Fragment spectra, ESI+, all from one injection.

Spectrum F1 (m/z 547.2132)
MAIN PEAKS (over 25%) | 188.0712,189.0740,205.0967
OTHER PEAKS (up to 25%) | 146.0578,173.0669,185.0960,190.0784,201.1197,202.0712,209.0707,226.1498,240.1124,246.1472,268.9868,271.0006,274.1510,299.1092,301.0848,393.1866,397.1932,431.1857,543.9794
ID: Ion formula probably C23H35N2O13+. Another ion of the same compound would help confirm this. Retention 140 s.

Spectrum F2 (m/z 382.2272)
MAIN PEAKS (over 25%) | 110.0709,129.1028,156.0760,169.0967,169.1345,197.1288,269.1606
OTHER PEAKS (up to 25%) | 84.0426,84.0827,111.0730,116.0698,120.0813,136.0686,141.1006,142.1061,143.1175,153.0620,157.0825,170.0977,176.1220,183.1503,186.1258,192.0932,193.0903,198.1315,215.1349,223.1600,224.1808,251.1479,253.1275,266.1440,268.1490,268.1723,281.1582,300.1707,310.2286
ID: Small ions: 169.0967 C8H13N2O2+, 156.0760 C6H10N3O2+, 143.1175 C7H15N2O+, 116.0698 C5H10NO2+, 110.0709 C5H8N3+. No confident formula. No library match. Retention 170 s.

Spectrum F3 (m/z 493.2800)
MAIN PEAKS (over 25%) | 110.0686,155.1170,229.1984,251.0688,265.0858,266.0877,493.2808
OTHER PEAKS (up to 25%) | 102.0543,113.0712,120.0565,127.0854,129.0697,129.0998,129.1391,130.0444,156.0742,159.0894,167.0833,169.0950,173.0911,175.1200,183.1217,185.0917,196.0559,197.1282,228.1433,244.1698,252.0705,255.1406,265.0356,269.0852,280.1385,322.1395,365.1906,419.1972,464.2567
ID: Ion C28H37N4O4+, likely [M+H]+ of C28H36N4O4; structure open. This scan alone may not settle the call. Estimated probability 0.84. Retention 195 s.
Candidates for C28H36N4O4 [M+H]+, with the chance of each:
  O=C1C2c3cc(ccc3OC2c2ccc(O)cc2)C2CC(O)=NCCCN1CCCCNCCCN2 (0.22)
  O=C1CC2NCCCNCCCCN(CCCN1)C(=O)C=Cc1ccc(O)c(c1)Oc1ccc2cc1 (0.12)
  O=C1CC2NCCCNCCCCN(CCCN1)C(=O)C1c3c(cccc32)OC1c1ccc(O)cc1 (0.12)
  none of these (0.54)
Peak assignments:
  493.2808 C28H37N4O4+ (precursor)
  265.0858 C17H13O3+
  251.0688 C16H11O3+
  244.1698 C16H22NO+
  197.1282 C10H17N2O2+
  185.0917 C8H13N2O3+
  173.0911 C7H13N2O3+
  155.1170 C8H15N2O+
  129.1391 C7H17N2+
  129.0697 C10H9+
  127.0854 C6H11N2O+
  120.0565 C8H8O+•
  113.0712 C5H9N2O+
  102.0543 C4H8NO2+

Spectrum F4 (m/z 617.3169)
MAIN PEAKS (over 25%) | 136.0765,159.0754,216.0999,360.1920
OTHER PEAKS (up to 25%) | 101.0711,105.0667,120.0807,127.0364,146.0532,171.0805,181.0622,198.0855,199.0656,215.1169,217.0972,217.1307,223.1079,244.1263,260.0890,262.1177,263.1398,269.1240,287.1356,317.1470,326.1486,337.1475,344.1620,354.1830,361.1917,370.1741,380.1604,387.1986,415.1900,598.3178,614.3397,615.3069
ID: Ion formula probably C31H45N4O9+. Another ion of the same compound would help confirm this. Estimated probability 0.63. Retention 198 s.
Peak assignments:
  380.1604 C21H22N3O4+
  370.1741 C20H24N3O4+
  361.1917 C11H29N4O9+
  354.1830 C22H26O4+•
  344.1620 C20H24O5+•
  337.1475 C14H25O9+
  326.1486 C18H20N3O3+
  317.1470 C14H23NO7+•
  287.1356 C13H21NO6+•
  269.1240 C11H17N4O4+
  263.1398 C17H17N3+•
  262.1177 C13H16N3O3+
  223.1079 C11H15N2O3+
  217.0972 C12H13N2O2+
  216.0999 C11H12N4O+•
  215.1169 C13H15N2O+
  181.0622 C11H7N3+•
  171.0805 C12H11O+
  159.0754 C6H11N2O3+
  127.0364 C4H5N3O2+•
  120.0807 C8H10N+
  101.0711 C4H9N2O+

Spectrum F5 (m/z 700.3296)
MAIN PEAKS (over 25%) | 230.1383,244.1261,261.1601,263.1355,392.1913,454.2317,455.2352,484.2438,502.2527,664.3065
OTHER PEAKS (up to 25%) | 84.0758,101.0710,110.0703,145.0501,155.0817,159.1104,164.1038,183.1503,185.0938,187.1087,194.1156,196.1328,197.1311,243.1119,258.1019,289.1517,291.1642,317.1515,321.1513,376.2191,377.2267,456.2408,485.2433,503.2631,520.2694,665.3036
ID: Precursor loses 2 H2O to 664.3065. Small ions: 110.0703 C5H8N3+, 101.0710 C4H9N2O+. No confident formula. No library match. Retention 214 s.

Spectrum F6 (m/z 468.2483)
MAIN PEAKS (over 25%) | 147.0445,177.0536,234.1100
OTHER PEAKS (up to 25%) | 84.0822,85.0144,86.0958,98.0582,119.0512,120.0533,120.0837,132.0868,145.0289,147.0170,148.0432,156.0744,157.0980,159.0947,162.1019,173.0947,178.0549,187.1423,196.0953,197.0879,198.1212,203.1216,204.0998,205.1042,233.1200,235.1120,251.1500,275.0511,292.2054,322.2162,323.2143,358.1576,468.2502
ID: Ion C26H34N3O5+, likely [M+H]+ of C26H33N3O5; structure open. This scan alone may not settle the call. Estimated probability 0.71. Retention 224 s.
Candidates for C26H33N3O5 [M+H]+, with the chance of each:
  COc1cc(C=CC(=O)NCCCNCCCCNC(=O)C=Cc2ccc(O)cc2)ccc1O (0.06)
  COc1cc(C=CC(=O)NCCCCNCCCNC(=O)C=Cc2ccc(O)cc2)ccc1O (0.06)
  COc1cc(C=CC(=O)N(CCCN)CCCCNC(=O)C=Cc2ccc(O)cc2)ccc1O (0.03)
  none of these (0.85)
Peak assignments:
  468.2502 C26H34N3O5+ (precursor)
  322.2162 C22H28NO+
  292.2054 C21H26N+
  196.0953 C10H14NO3+
  177.0536 C10H9O3+
  173.0947 C12H13O+
  162.1019 C9H12N3+
  147.0445 C9H7O2+
  145.0289 C9H5O2+
  86.0958 C5H12N+

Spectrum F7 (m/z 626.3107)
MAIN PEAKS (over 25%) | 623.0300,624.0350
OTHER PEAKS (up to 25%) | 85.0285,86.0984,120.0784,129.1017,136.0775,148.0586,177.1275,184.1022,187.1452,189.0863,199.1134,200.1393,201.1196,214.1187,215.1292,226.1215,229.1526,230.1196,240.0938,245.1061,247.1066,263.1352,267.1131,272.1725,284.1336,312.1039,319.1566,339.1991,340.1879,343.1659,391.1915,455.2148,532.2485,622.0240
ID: Ion formula probably C29H45N4O11+. The selected precursor is its M+1 isotope peak. Retention 225 s.

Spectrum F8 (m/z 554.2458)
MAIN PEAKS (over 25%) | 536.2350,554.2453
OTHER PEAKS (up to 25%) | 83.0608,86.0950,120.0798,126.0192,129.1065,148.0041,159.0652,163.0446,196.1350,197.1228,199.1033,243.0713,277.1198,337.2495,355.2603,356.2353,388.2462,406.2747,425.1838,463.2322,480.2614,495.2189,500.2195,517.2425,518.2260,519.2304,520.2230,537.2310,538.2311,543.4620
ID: Precursor loses H2O to 536.2350. Small ions: 120.0798 C8H10N+, 83.0608 C4H7N2+. No confident formula. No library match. Retention 259 s.

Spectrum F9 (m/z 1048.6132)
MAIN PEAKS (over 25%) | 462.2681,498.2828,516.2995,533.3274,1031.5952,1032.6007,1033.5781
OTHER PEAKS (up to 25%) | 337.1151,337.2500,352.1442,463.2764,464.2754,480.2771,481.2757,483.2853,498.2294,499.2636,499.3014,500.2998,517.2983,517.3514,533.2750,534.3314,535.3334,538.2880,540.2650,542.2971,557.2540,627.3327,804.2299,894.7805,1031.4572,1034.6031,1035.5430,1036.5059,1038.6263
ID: Composition C52H94N3O14S2+; not identified further. Another ion of the same compound would help confirm this. Retention 277 s.

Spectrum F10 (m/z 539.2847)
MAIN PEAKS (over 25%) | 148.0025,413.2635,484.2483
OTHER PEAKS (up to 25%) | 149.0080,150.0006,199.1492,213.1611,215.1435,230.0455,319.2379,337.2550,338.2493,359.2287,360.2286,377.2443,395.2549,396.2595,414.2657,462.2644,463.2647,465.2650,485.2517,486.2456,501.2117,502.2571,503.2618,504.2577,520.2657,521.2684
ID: Likely Taurocholic acid, CC(CCC(=O)NCCS(=O)(=O)O)C1CCC2C3C(O)CC4CC(O)CCC4(C)C3CC(O)C12C or a close isomer (C26H45NO7S, [M+Na]+). Likely class: Steroids and steroid derivatives. The selected precursor is its M+1 isotope peak. Estimated probability 0.85. Retention 277 s.

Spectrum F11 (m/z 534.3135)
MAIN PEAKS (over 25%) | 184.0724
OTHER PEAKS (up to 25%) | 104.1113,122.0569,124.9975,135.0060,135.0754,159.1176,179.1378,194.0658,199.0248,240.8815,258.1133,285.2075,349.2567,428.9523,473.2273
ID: Ion formula probably C24H50NNaO8P+. Another ion of the same compound would help confirm this. Estimated probability 0.66. Retention 333 s.
Peak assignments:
  122.0569 C5H9NNaO+

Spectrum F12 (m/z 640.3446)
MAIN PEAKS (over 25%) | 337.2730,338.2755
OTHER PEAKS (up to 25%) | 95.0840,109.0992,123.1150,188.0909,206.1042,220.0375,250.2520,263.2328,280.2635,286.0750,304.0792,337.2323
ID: Ion formula probably C29H55NO12P+. This scan alone may not settle the call. Estimated probability 0.84. Retention 367 s.
Candidates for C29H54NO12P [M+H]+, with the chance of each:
  CCCCCC=CCC=CCCCCCCCC(=O)OCC(O)COP(=O)(O)OCCNCC1(O)OCC(O)C(O)C1O (0.11)
  Hexosyl LPE 18:2, CCCCCC=CCC=CCCCCCCCC(=O)OC(CO)COP(=O)(O)OCCNC1OC(CO)C(O)C(O)C1O (0.11)
  CCCCCC=CCC=CCCCCCCCC(=O)OC(CO)COP(=O)(O)OCCNCC1(O)OCC(O)C(O)C1O (0.03)
  none of these (0.75)
Peak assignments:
  337.2730 C21H37O3+
  280.2635 C18H34NO+
  188.0909 C8H14NO4+

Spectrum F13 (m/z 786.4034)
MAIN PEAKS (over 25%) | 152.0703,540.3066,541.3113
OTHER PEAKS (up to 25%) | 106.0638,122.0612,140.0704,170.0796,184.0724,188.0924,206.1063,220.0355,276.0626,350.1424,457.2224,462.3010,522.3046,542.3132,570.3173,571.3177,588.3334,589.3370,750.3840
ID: Small ions: 152.0703 C8H10NO2+, 140.0704 C7H10NO2+. No confident formula. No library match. Retention 369 s.

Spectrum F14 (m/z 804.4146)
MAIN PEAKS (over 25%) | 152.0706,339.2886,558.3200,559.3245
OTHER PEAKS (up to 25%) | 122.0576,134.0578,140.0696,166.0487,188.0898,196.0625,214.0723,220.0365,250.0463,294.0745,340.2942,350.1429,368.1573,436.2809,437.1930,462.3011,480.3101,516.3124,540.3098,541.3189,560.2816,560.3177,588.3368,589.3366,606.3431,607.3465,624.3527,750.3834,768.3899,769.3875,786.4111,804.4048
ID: Precursor loses 2 H2O to 768.3899. Small ions: 152.0706 C8H10NO2+. No confident formula. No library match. Retention 379 s.

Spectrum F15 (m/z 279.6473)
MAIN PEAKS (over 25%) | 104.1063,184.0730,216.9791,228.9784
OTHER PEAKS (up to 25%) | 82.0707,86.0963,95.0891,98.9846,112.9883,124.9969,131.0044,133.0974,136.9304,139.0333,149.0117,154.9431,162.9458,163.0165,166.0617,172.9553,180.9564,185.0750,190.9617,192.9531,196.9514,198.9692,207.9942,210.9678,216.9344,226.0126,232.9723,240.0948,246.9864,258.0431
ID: No confident formula. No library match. Retention 387 s.

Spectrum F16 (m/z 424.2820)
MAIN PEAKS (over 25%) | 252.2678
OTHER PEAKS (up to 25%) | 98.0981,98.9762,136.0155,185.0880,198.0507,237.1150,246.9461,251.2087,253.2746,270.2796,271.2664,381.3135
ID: Probably LPE O-15:1, C20H42NO6P, as [M+H]+. Estimated probability 0.86. Retention 389 s.
Peak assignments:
  252.2678 C17H34N+
  136.0155 C3H7NO3P+

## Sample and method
Source: Mus musculus
Acquired on: maXis
Background: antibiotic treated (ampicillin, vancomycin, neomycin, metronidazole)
Extract: methanol-water (7:3)
Health: healthy
Treatment: vehicle gavage
Material: stomach
Method: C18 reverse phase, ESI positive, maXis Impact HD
Dataset: Antibiotic Mice All Tissue
